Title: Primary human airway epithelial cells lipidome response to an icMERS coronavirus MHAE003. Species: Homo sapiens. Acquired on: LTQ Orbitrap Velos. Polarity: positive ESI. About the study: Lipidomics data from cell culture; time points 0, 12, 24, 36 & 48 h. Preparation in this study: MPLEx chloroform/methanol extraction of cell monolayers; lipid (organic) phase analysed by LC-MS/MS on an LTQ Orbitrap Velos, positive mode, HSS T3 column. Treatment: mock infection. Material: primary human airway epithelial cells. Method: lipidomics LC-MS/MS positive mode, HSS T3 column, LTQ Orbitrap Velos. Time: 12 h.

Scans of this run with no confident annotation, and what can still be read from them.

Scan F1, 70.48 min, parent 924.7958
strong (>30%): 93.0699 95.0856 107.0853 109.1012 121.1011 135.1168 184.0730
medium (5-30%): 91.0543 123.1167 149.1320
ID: Small ions: 135.1168 C10H15+, 123.1167 C9H15+, 121.1011 C9H13+, 109.1012 C8H13+, 107.0853 C8H11+, 95.0856 C7H11+, 93.0699 C7H9+, 91.0543 C7H7+.

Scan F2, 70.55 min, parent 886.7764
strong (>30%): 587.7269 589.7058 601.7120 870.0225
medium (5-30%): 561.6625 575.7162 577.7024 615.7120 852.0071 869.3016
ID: Ion formula probably C56H104NO6+. This scan alone may not settle the call.

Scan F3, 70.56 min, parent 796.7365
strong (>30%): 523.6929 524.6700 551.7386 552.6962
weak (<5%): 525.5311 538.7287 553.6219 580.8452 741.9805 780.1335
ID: Ion formula probably C49H98NO6+.

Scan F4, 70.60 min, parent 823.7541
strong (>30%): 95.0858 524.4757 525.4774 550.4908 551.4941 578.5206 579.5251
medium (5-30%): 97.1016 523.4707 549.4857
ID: Small ions: 97.1016 C7H13+, 95.0858 C7H11+.

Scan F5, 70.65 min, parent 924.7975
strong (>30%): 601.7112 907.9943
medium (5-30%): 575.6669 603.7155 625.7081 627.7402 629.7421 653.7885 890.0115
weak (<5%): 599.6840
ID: Ion formula probably C59H106NO6+.

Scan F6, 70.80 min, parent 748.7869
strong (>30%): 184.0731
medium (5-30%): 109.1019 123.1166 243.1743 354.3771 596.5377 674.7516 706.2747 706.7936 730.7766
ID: Neutral losses: H2O to 730.7766. Small ions: 123.1166 C9H15+, 109.1019 C8H13+.

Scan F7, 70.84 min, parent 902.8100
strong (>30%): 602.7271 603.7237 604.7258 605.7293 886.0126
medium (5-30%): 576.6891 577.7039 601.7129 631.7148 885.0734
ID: Ion formula probably C57H108NO6+.

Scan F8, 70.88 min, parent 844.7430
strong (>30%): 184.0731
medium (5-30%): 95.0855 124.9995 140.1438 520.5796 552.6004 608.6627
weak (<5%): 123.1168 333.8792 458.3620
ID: Small ions: 140.1438 C9H18N+, 95.0855 C7H11+.

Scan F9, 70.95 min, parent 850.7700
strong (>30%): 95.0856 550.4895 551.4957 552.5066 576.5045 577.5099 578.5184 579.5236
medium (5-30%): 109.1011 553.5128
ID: Ion formula probably C53H102NO6+. The selected precursor is its M+2 isotope peak. Confidence 0.81.

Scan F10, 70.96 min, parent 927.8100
strong (>30%): 95.0856 109.1012 184.0730 602.5197 604.5375 628.5378 630.5518
medium (5-30%): 121.1011 601.5195 627.5322
ID: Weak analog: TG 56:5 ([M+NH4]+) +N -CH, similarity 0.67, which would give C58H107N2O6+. Small ions: 121.1011 C9H13+, 109.1012 C8H13+, 95.0856 C7H11+.

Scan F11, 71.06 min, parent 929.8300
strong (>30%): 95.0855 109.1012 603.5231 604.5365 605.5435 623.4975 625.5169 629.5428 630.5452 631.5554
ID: Small ions: 109.1012 C8H13+, 95.0855 C7H11+.

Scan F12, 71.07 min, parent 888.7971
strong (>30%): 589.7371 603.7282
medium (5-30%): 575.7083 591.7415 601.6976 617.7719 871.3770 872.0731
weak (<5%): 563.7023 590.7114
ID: Ion formula C56H106NO6+; adduct and structure open. This scan alone may not settle the call. Much of the strong signal is not assigned to this ion.

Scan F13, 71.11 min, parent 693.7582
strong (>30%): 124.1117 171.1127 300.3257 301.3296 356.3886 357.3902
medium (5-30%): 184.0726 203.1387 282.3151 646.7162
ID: Small ions: 124.1117 C8H14N+.

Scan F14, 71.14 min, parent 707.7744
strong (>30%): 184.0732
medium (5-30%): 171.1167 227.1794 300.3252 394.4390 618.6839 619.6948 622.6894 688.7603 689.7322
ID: Small ions: 171.1167 C13H15+.

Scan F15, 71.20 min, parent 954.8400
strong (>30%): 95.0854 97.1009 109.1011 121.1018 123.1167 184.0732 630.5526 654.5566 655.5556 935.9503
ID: Small ions: 123.1167 C9H15+, 121.1018 C9H13+, 109.1011 C8H13+, 97.1009 C7H13+, 95.0854 C7H11+.

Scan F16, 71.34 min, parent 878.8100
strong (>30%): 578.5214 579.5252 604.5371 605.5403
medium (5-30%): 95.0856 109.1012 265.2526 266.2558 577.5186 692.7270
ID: Small ions: 109.1012 C8H13+, 95.0856 C7H11+.

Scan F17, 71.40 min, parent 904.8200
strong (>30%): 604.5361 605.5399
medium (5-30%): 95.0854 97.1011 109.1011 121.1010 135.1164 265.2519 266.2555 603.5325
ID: Ion formula probably C57H108NO6+. The selected precursor is its M+2 isotope peak. Confidence 0.68.

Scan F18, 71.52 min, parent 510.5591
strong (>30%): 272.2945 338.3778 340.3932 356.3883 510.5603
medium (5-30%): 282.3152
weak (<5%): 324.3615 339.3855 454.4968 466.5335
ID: Peaks explained: 356.3883 C23H50NO+, 338.3778 C23H48N+. C34H72NO+; most likely C34H72NO as [M]+. No structure assigned. Confidence 0.76.
Structure candidates for C34H72NO [M]+, most likely first: CCCCCCCCCCCCCCCCC[N+](CCO)(CCCC)CCCCCCCCCCC (in silico), p=0.14 | not listed, p=0.86

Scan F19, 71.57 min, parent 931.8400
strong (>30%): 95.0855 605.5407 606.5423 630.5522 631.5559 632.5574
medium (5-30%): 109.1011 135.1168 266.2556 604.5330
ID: Ion formula probably C58H111N2O6+. This ion alone may not settle the call. Confidence 0.71.

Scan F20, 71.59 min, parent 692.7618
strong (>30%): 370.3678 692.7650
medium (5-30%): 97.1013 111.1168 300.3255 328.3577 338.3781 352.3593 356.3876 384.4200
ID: Reads as inorganic or metal-containing ion. This scan alone may not settle the call. Confidence 0.72.

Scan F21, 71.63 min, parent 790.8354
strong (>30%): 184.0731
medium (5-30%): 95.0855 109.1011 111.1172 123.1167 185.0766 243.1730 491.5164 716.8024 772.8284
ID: Neutral losses: H2O to 772.8284. Small ions: 123.1167 C9H15+, 111.1172 C8H15+, 109.1011 C8H13+, 95.0855 C7H11+.

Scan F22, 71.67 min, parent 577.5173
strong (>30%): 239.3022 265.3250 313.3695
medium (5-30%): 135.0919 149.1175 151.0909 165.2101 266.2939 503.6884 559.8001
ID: Ion formula C37H69O4+; adduct and structure open. This scan alone may not settle the call.

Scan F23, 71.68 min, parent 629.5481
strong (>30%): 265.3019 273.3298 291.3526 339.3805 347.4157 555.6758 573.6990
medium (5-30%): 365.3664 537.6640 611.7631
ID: Ion formula C41H73O4+; adduct and structure open. This scan alone may not settle the call.

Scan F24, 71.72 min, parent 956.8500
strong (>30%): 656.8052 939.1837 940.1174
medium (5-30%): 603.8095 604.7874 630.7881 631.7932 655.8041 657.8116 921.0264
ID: Ion formula probably C61H112NO6+. The selected precursor is its M+2 isotope peak.

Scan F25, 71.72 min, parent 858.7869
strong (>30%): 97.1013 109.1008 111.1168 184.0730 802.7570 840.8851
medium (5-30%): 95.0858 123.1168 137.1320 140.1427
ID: Small ions: 140.1427 C9H18N+, 137.1320 C10H17+, 123.1168 C9H15+, 111.1168 C8H15+, 109.1008 C8H13+, 97.1013 C7H13+, 95.0858 C7H11+.

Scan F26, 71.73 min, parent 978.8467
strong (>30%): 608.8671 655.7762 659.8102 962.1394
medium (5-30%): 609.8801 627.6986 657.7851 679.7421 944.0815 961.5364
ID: Ion formula probably C63H112NO6+.

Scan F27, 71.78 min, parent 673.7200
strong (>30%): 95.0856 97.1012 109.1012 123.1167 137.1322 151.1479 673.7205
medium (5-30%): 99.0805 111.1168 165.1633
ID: Ranked ion formulas (unconfirmed): C47H93O+ (score 0.53, explains 91%). The first would be C47H92O as [M+H]+. Under C47H93O+: peaks explained: 123.1167 C9H15+, 109.1012 C8H13+.

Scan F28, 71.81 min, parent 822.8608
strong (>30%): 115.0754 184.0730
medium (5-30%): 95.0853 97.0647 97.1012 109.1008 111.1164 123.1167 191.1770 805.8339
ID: Neutral losses: NH3 to 805.8339. Small ions: 123.1167 C9H15+, 111.1164 C8H15+, 109.1008 C8H13+, 97.1012 C7H13+, 95.0853 C7H11+.

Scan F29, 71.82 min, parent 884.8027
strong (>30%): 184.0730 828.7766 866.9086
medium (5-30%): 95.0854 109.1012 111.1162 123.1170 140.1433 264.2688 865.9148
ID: Small ions: 140.1433 C9H18N+, 123.1170 C9H15+, 111.1162 C8H15+, 109.1012 C8H13+, 95.0854 C7H11+.

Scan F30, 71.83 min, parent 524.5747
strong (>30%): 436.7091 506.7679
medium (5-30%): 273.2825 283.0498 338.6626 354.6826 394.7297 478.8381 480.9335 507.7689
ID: Ion formula C35H74NO+; adduct and structure open. This scan alone may not settle the call.

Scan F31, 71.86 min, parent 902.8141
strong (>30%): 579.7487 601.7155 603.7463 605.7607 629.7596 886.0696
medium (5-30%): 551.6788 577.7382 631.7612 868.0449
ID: Ion formula probably C57H108NO6+.

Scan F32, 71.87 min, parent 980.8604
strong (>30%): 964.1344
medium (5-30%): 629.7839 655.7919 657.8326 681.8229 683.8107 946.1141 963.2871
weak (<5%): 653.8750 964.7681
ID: Ion formula probably C63H114NO6+. Much of the strong signal is not assigned to this ion.

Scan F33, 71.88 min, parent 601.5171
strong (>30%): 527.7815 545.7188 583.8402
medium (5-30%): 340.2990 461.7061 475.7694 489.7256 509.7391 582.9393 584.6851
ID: Ion formula probably C39H69O4+. This scan alone may not settle the call.

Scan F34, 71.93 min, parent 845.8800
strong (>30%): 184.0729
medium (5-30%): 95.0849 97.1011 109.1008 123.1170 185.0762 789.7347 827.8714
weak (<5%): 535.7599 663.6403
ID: Neutral losses: H2O to 827.8714. Small ions: 123.1170 C9H15+, 109.1008 C8H13+, 97.1011 C7H13+, 95.0849 C7H11+.
